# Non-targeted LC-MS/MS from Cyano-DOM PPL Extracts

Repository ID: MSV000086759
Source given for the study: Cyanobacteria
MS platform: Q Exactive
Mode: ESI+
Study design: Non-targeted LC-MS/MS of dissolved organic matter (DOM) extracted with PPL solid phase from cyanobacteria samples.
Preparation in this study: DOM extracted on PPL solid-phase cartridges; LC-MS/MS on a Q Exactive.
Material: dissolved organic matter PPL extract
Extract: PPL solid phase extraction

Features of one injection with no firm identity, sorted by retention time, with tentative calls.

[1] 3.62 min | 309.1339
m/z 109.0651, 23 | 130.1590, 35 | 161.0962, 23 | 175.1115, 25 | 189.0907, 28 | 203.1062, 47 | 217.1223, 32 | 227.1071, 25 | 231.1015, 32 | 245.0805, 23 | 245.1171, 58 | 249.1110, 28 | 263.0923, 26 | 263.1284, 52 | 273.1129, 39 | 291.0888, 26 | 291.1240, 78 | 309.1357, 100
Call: C16H21O6+; most likely C16H20O6 as [M+H]+. No structure assigned.
Peaks:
- 109.0651 C7H9O+
- 161.0962 C11H13O+
- 175.1115 C12H15O+
- 189.0907 C12H13O2+
- 203.1062 C13H15O2+
- 217.1223 C14H17O2+
- 227.1071 C15H15O2+
- 231.1015 C14H15O3+
- 245.0805 C14H13O4+
- 245.1171 C15H17O3+
- 249.1110 C14H17O4+
- 263.0923 C14H15O5+
- 263.1284 C15H19O4+
- 273.1129 C16H17O4+
- 291.1240 C16H19O5+
- 309.1357 C16H21O6+ (precursor)

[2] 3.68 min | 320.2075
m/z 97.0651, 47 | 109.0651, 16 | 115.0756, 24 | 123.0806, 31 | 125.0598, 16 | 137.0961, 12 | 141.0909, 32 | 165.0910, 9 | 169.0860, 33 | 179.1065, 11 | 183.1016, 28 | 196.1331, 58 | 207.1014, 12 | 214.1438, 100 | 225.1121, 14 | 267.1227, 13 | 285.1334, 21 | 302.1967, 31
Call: Best ion formula, uncertain: C15H30NO6+. Another ion of the same compound would help confirm this.
Peaks:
- 97.0651 C6H9O+
- 109.0651 C7H9O+
- 115.0756 C6H11O2+
- 123.0806 C8H11O+
- 125.0598 C7H9O2+
- 137.0961 C9H13O+
- 141.0909 C8H13O2+
- 165.0910 C10H13O2+
- 169.0860 C9H13O3+
- 207.1014 C12H15O3+
- 214.1438 C11H20NO3+
- 225.1121 C12H17O4+
- 302.1967 C15H28NO5+

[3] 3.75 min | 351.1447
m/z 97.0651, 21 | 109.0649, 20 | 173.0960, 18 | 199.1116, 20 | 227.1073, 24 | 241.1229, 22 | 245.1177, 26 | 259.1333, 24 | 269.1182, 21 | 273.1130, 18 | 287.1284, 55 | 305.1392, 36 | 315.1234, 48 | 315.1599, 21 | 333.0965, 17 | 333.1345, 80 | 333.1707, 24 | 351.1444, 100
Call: C18H23O7+; most likely C18H22O7 as [M+H]+. No structure assigned.
Peaks:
- 97.0651 C6H9O+
- 109.0649 C7H9O+
- 173.0960 C12H13O+
- 199.1116 C14H15O+
- 227.1073 C15H15O2+
- 241.1229 C16H17O2+
- 245.1177 C15H17O3+
- 259.1333 C16H19O3+
- 269.1182 C17H17O3+
- 273.1130 C16H17O4+
- 287.1284 C17H19O4+
- 305.1392 C17H21O5+
- 315.1234 C18H19O5+
- 333.1345 C18H21O6+
- 351.1444 C18H23O7+ (precursor)
Ranked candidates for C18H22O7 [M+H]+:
- CC1C(=O)OC2CC34C5CC(C(C)(C)C)C3C(=O)OC4(C(=O)O5)C21O, p=0.08
- CCc1oc(=O)cc2c1CC1OC(=O)C3(C)C(O)C(O)C(O)C2(C)C13, p=0.04
- something else, p=0.88

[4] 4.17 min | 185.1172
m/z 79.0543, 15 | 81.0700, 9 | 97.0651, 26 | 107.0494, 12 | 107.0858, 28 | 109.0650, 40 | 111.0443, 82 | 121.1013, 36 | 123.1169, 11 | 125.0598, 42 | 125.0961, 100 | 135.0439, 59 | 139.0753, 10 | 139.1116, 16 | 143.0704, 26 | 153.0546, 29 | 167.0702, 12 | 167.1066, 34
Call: C10H17O3+; most likely C10H16O3 as [M+H]+. No structure assigned.
Peaks:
- 79.0543 C6H7+
- 81.0700 C6H9+
- 97.0651 C6H9O+
- 107.0494 C7H7O+
- 107.0858 C8H11+
- 109.0650 C7H9O+
- 111.0443 C6H7O2+
- 121.1013 C9H13+
- 123.1169 C9H15+
- 125.0598 C7H9O2+
- 125.0961 C8H13O+
- 139.0753 C8H11O2+
- 139.1116 C9H15O+
- 143.0704 C7H11O3+
- 167.1066 C10H15O2+

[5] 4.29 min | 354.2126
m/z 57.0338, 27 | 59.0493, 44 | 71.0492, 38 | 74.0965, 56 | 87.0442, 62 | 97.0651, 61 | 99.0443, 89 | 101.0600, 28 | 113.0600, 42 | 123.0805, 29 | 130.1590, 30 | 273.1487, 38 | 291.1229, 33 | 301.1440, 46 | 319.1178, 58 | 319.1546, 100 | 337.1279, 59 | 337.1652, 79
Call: The ion is C15H32NO8+. Much of the strong signal is not assigned to this ion.

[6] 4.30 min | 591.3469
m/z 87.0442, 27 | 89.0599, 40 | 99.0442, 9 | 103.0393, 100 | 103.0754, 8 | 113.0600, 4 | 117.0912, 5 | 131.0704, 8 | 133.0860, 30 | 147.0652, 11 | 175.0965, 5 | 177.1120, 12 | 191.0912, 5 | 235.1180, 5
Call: Low-mass fragments fit 103.0393 C4H7O3+, 89.0599 C4H9O2+, 87.0442 C4H7O2+. Often a marker: 89.0599 (polyethylene glycol unit); isomers are possible.

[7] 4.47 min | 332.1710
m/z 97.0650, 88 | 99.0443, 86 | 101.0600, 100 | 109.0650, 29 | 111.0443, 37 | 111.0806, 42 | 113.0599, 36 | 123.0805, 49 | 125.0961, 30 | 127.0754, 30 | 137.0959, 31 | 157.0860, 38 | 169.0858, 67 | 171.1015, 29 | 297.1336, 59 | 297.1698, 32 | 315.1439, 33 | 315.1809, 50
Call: C15H26NO7+; most likely C15H22O7 as [M+NH4]+. No structure assigned.
Peaks:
- 97.0650 C6H9O+
- 99.0443 C5H7O2+
- 101.0600 C5H9O2+
- 109.0650 C7H9O+
- 111.0443 C6H7O2+
- 111.0806 C7H11O+
- 113.0599 C6H9O2+
- 123.0805 C8H11O+
- 125.0961 C8H13O+
- 127.0754 C7H11O2+
- 137.0959 C9H13O+
- 157.0860 C8H13O3+
- 169.0858 C9H13O3+
- 171.1015 C9H15O3+
- 297.1336 C15H21O6+
- 315.1439 C15H23O7+

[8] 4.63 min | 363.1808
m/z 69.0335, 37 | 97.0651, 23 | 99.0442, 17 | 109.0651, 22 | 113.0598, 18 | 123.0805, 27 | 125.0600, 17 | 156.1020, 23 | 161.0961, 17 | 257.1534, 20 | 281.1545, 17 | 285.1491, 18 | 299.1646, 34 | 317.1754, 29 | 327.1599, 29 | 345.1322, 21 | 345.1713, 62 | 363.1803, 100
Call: C20H27O6+; most likely C20H26O6 as [M+H]+. No structure assigned.
Peaks:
- 69.0335 C4H5O+
- 97.0651 C6H9O+
- 99.0442 C5H7O2+
- 109.0651 C7H9O+
- 113.0598 C6H9O2+
- 123.0805 C8H11O+
- 125.0600 C7H9O2+
- 161.0961 C11H13O+
- 257.1534 C17H21O2+
- 281.1545 C19H21O2+
- 285.1491 C18H21O3+
- 299.1646 C19H23O3+
- 317.1754 C19H25O4+
- 327.1599 C20H23O4+
- 345.1713 C20H25O5+
- 363.1803 C20H27O6+ (precursor)

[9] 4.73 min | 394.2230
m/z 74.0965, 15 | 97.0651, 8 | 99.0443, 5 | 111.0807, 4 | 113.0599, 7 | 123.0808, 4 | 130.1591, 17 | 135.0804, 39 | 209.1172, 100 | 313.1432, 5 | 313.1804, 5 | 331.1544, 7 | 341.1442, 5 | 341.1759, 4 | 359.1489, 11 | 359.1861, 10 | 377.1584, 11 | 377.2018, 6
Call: [M+NH4]+ of C21H28O6; probably Bisphenol A bis(2,3-dihydroxypropyl) ether, CC(C)(c1ccc(OCC(O)CO)cc1)c1ccc(OCC(O)CO)cc1 or a near isomer. Likely class: Benzene and substituted derivatives.
Peaks:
- 97.0651 C6H9O+
- 99.0443 C5H7O2+
- 111.0807 C7H11O+
- 113.0599 C6H9O2+
- 123.0808 C8H11O+
- 135.0804 C9H11O+
- 209.1172 C12H17O3+
- 313.1432 C19H21O4+
- 313.1804 C20H25O3+
- 331.1544 C19H23O5+
- 341.1759 C21H25O4+
- 359.1861 C21H27O5+
Ranked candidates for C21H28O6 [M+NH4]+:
- Bisphenol A bis(2,3-dihydroxypropyl) ether, CC(C)(c1ccc(OCC(O)CO)cc1)c1ccc(OCC(O)CO)cc1, p=0.24
- something else, p=0.76

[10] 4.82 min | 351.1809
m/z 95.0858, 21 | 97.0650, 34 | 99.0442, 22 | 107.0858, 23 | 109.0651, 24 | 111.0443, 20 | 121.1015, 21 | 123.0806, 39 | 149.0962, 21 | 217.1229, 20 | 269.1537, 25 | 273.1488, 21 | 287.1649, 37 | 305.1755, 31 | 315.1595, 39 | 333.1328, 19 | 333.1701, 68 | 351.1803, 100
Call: C19H27O6+; most likely C19H26O6 as [M+H]+. No structure assigned.
Peaks:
- 95.0858 C7H11+
- 97.0650 C6H9O+
- 99.0442 C5H7O2+
- 107.0858 C8H11+
- 109.0651 C7H9O+
- 111.0443 C6H7O2+
- 121.1015 C9H13+
- 123.0806 C8H11O+
- 149.0962 C10H13O+
- 217.1229 C14H17O2+
- 269.1537 C18H21O2+
- 273.1488 C17H21O3+
- 287.1649 C18H23O3+
- 305.1755 C18H25O4+
- 315.1595 C19H23O4+
- 333.1701 C19H25O5+
- 351.1803 C19H27O6+ (precursor)

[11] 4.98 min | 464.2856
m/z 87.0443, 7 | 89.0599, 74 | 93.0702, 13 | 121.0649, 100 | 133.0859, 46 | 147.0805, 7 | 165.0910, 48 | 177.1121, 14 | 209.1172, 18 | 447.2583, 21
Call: [M+NH4]+ of C22H38O9; best candidate, uncertain: OCCOCCOCCOCCOCCOCCOCCOCCOc1ccccc1. Likely class: Phenol ethers.
Peaks:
- 87.0443 C4H7O2+
- 89.0599 C4H9O2+
- 93.0702 C7H9+
- 121.0649 C8H9O+
- 133.0859 C6H13O3+
- 147.0805 C10H11O+
- 165.0910 C10H13O2+
- 177.1121 C8H17O4+
- 209.1172 C12H17O3+
- 447.2583 C22H39O9+
Ranked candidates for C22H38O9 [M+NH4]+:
- OCCOCCOCCOCCOCCOCCOCCOCCOc1ccccc1, p=0.68
- something else, p=0.32

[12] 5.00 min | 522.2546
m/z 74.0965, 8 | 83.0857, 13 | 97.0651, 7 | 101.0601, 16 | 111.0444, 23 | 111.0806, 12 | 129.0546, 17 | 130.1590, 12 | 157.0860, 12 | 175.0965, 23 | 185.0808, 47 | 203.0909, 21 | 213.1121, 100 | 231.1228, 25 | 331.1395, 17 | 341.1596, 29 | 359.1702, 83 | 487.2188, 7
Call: Best ion formula, uncertain: C23H40NO12+.
Peaks:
- 83.0857 C6H11+
- 97.0651 C6H9O+
- 101.0601 C5H9O2+
- 111.0444 C6H7O2+
- 111.0806 C7H11O+
- 129.0546 C6H9O3+
- 157.0860 C8H13O3+
- 175.0965 C8H15O4+
- 185.0808 C9H13O4+
- 203.0909 C9H15O5+
- 213.1121 C11H17O4+
- 231.1228 C11H19O5+
- 331.1395 C15H23O8+
- 341.1596 C17H25O7+
- 359.1702 C17H27O8+
- 487.2188 C23H35O11+

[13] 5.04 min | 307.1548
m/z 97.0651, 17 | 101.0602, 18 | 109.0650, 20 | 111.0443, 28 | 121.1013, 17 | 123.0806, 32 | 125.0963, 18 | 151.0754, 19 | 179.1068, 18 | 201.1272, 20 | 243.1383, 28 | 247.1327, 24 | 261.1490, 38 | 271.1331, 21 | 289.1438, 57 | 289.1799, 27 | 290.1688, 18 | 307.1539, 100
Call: Best ion formula, uncertain: C15H24NaO5+.
Peaks:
- 97.0651 C6H9O+
- 101.0602 C5H9O2+
- 109.0650 C7H9O+
- 111.0443 C6H7O2+
- 121.1013 C9H13+
- 123.0806 C8H11O+
- 125.0963 C8H13O+
- 151.0754 C9H11O2+
- 179.1068 C11H15O2+
- 201.1272 C14H17O+
- 247.1327 C15H19O3+
- 307.1539 C15H24NaO5+ (precursor)

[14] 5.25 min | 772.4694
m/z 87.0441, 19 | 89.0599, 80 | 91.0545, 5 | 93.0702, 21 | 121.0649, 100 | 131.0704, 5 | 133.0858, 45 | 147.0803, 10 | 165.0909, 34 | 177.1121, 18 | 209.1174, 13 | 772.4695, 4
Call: [M+NH4]+ of C36H66O16, probably OCCOCCOCCOCCOCCOCCOCCOCCOCCOCCOCCOCCOCCOCCOCCOc1ccccc1. Likely class: Phenol ethers.
Peaks:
- 87.0441 C4H7O2+
- 89.0599 C4H9O2+ (*CCOCCO)
- 91.0545 C7H7+
- 93.0702 C7H9+
- 121.0649 C8H9O+ (*CCOc1ccccc1)
- 131.0704 C6H11O3+
- 133.0858 C6H13O3+ (*CCOCCOCCO)
- 147.0803 C10H11O+
- 165.0909 C10H13O2+ (*CCOCCOc1ccccc1)
- 177.1121 C8H17O4+ (*CCOCCOCCOCCO)
- 209.1174 C12H17O3+ (*CCOCCOCCOc1ccccc1)
- 772.4695 C36H70NO16+ (precursor)
Ranked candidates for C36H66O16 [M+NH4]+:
- OCCOCCOCCOCCOCCOCCOCCOCCOCCOCCOCCOCCOCCOCCOCCOc1ccccc1, p=0.72
- something else, p=0.28

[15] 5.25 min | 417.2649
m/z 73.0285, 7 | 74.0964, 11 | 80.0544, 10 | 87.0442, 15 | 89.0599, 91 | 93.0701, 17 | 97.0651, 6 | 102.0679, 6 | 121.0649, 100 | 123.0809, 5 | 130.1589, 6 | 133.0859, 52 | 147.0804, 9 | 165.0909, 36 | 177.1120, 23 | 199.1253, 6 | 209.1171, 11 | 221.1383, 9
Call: Low-mass fragments fit 130.1589 C8H20N+, 93.0701 C7H9+, 89.0599 C4H9O2+, 87.0442 C4H7O2+, 74.0964 C4H12N+, 73.0285 C3H5O2+. Often a marker: 89.0599 (polyethylene glycol unit); isomers are possible.

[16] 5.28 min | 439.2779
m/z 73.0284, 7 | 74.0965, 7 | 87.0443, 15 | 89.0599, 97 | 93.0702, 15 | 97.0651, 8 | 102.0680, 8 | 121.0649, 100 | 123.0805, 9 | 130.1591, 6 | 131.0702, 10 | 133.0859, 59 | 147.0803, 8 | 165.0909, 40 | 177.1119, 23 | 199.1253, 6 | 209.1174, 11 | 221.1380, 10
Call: Low-mass fragments fit 130.1591 C8H20N+, 93.0702 C7H9+, 89.0599 C4H9O2+, 87.0443 C4H7O2+, 74.0965 C4H12N+, 73.0284 C3H5O2+. Often a marker: 89.0599 (polyethylene glycol unit); isomers are possible.

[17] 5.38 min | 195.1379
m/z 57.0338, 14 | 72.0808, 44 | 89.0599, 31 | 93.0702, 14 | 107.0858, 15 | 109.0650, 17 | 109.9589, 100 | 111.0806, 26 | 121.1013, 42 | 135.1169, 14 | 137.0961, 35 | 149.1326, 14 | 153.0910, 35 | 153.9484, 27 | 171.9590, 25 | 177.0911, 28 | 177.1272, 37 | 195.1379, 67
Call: C12H19O2+; most likely C12H18O2 as [M+H]+. No structure assigned.
Peaks:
- 57.0338 C3H5O+
- 93.0702 C7H9+
- 107.0858 C8H11+
- 109.0650 C7H9O+
- 111.0806 C7H11O+
- 121.1013 C9H13+
- 135.1169 C10H15+
- 137.0961 C9H13O+
- 149.1326 C11H17+
- 153.0910 C9H13O2+
- 177.1272 C12H17O+
- 195.1379 C12H19O2+ (precursor)

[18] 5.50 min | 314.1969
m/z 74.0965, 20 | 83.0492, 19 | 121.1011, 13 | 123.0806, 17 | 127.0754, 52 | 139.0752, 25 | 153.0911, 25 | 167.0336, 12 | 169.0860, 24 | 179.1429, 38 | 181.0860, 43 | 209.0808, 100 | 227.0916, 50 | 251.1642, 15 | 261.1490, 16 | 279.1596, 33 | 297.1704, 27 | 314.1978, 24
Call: C16H28NO5+; most likely C16H24O5 as [M+NH4]+. No structure assigned.
Peaks:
- 83.0492 C5H7O+
- 121.1011 C9H13+
- 123.0806 C8H11O+
- 127.0754 C7H11O2+
- 139.0752 C8H11O2+
- 153.0911 C9H13O2+
- 167.0336 C8H7O4+
- 169.0860 C9H13O3+
- 179.1429 C12H19O+
- 181.0860 C10H13O3+
- 227.0916 C11H15O5+
- 251.1642 C15H23O3+
- 261.1490 C16H21O3+
- 279.1596 C16H23O4+
- 297.1704 C16H25O5+
- 314.1978 C16H28NO5+ (precursor)

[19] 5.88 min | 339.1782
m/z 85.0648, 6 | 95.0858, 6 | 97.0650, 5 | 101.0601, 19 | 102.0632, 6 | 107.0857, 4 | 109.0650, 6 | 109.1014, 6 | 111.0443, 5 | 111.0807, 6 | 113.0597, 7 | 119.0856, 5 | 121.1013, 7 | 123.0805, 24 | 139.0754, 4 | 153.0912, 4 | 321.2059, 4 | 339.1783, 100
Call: Best ion formula, uncertain: C16H28NaO6+.
Peaks:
- 85.0648 C5H9O+
- 95.0858 C7H11+
- 97.0650 C6H9O+
- 101.0601 C5H9O2+
- 107.0857 C8H11+
- 109.0650 C7H9O+
- 109.1014 C8H13+
- 111.0443 C6H7O2+
- 111.0807 C7H11O+
- 113.0597 C6H9O2+
- 119.0856 C9H11+
- 121.1013 C9H13+
- 123.0805 C8H11O+
- 139.0754 C8H11O2+
- 153.0912 C9H13O2+
- 339.1783 C16H28NaO6+ (precursor)

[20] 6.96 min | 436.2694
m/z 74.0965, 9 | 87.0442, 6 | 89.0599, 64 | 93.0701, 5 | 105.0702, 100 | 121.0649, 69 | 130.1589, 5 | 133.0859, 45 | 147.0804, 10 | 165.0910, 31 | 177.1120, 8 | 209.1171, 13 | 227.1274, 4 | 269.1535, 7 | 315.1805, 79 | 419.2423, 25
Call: C24H38NO6+; most likely C24H34O6 as [M+NH4]+. No structure assigned.
Peaks:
- 87.0442 C4H7O2+
- 93.0701 C7H9+
- 105.0702 C8H9+
- 121.0649 C8H9O+
- 147.0804 C10H11O+
- 165.0910 C10H13O2+
- 209.1171 C12H17O3+
- 227.1274 C12H19O4+
- 315.1805 C16H27O6+
- 419.2423 C24H35O6+
Ranked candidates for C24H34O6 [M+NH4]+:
- CC(c1ccccc1)c1ccc(OCCOCCOCCOCCOCCO)cc1 (in silico), p=0.10
- something else, p=0.90

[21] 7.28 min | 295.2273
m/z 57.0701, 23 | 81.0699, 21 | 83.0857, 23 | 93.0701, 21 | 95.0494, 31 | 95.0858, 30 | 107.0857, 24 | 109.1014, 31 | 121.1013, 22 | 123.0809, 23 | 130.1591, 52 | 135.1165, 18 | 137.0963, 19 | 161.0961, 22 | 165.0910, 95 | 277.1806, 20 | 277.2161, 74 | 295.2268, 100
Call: C18H31O3+; most likely C18H30O3 as [M+H]+. No structure assigned.
Peaks:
- 57.0701 C4H9+
- 81.0699 C6H9+
- 83.0857 C6H11+
- 93.0701 C7H9+
- 95.0494 C6H7O+
- 95.0858 C7H11+
- 107.0857 C8H11+
- 109.1014 C8H13+
- 121.1013 C9H13+
- 123.0809 C8H11O+
- 135.1165 C10H15+
- 137.0963 C9H13O+
- 161.0961 C11H13O+
- 165.0910 C10H13O2+
- 277.2161 C18H29O2+
- 295.2268 C18H31O3+ (precursor)
Ranked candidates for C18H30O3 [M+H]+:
- 8-(5-hexylfuran-2-yl)octanoic acid, CCCCCCc1ccc(CCCCCCCC(=O)O)o1, p=0.12
- something else, p=0.88

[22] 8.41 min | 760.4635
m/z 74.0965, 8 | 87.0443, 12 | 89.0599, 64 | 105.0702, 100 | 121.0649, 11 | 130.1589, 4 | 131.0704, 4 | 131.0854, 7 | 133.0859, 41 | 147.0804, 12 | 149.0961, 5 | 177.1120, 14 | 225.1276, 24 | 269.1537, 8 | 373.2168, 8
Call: Low-mass fragments fit 131.0854 C10H11+, 105.0702 C8H9+, 89.0599 C4H9O2+, 87.0443 C4H7O2+, 74.0965 C4H12N+. Often a marker: 89.0599 (polyethylene glycol unit); isomers are possible.

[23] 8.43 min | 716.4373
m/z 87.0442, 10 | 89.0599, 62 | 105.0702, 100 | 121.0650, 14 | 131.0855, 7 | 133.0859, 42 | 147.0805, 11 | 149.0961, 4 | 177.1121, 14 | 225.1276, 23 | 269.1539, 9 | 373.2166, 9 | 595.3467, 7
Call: Best ion formula, uncertain: C40H62NO10+.
Peaks:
- 87.0442 C4H7O2+
- 105.0702 C8H9+
- 121.0650 C8H9O+
- 131.0855 C10H11+
- 147.0805 C10H11O+
- 149.0961 C10H13O+
- 225.1276 C16H17O+
- 269.1539 C18H21O2+
- 373.2166 C26H29O2+
- 595.3467 C32H51O10+

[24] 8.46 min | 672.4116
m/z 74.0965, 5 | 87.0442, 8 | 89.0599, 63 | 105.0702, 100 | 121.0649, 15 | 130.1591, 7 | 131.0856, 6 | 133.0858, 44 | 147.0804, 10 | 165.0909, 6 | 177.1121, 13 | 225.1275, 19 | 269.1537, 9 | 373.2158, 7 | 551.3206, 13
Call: Formula candidates: C38H58NO9+ (score 0.33, explains 96%). Low-mass fragments fit 131.0856 C10H11+, 130.1591 C8H20N+, 105.0702 C8H9+, 89.0599 C4H9O2+, 87.0442 C4H7O2+, 74.0965 C4H12N+. Often a marker: 89.0599 (polyethylene glycol unit); isomers are possible.

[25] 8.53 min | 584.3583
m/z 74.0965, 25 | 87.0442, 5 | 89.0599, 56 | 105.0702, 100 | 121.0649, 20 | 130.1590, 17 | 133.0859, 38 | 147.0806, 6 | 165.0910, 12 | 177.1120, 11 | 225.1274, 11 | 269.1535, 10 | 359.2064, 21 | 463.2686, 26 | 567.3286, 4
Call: Formula candidates: C34H50NO7+ (score 0.53, explains 98%). Under C34H50NO7+: assigned ions: 567.3286 C34H47O7+, 463.2686 C26H39O7+, 359.2064 C18H31O7+, 269.1535 C18H21O2+, 225.1274 C16H17O+, 165.0910 C10H13O2+, 147.0806 C10H11O+, 121.0649 C8H9O+, 105.0702 C8H9+, 87.0442 C4H7O2+.

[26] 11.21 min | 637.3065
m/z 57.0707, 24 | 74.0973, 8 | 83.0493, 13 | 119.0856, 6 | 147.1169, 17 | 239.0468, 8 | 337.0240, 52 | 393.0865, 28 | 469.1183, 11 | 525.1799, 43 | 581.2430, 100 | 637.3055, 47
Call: Best ion formula, uncertain: C33H51O8P2+. Likely class: Organic phosphoric acids and derivatives.
Peaks:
- 57.0707 C4H9+
- 83.0493 C5H7O+
- 119.0856 C9H11+
- 147.1169 C11H15+
- 239.0468 C11H12O4P+
- 393.0865 C15H23O8P2+
- 469.1183 C21H27O8P2+
- 525.1799 C25H35O8P2+
- 581.2430 C29H43O8P2+
- 637.3055 C33H51O8P2+ (precursor)

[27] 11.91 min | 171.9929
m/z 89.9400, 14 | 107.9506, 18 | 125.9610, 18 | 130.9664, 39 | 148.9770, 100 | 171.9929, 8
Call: Likely inorganic or metal-containing ion.
